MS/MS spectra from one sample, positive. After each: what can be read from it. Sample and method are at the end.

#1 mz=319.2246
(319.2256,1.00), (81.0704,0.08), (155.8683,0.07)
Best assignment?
Best ion formula, uncertain: C18H32NaO3+. Another ion of the same compound would help confirm this. Estimated probability 0.86. RT 6.9 min.

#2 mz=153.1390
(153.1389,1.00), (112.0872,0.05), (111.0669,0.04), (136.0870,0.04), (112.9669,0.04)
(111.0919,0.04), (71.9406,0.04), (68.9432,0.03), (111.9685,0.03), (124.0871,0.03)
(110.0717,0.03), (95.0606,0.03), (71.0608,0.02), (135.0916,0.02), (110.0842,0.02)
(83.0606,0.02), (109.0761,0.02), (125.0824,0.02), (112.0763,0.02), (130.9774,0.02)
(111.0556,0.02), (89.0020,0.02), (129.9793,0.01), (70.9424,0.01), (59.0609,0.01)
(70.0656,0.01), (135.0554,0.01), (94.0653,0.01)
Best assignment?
Ion formula C9H17N2+; adduct and structure open. A better scan would help confirm this. RT 11.8 min.

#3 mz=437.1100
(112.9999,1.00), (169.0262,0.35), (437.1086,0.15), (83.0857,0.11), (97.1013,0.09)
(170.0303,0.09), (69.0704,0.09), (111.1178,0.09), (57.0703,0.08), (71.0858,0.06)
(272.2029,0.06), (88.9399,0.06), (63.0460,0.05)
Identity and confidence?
Low-mass fragments fit 97.1013 C7H13+, 83.0857 C6H11+, 69.0704 C5H9+. RT 8.4 min.

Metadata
Organism or sample type: Mus musculus
Instrument: Q Exactive
Material: colon
Method: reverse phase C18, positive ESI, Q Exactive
Extract: methanol-water (1:1)
Study: ABX 3D Mouse Plates 1-16
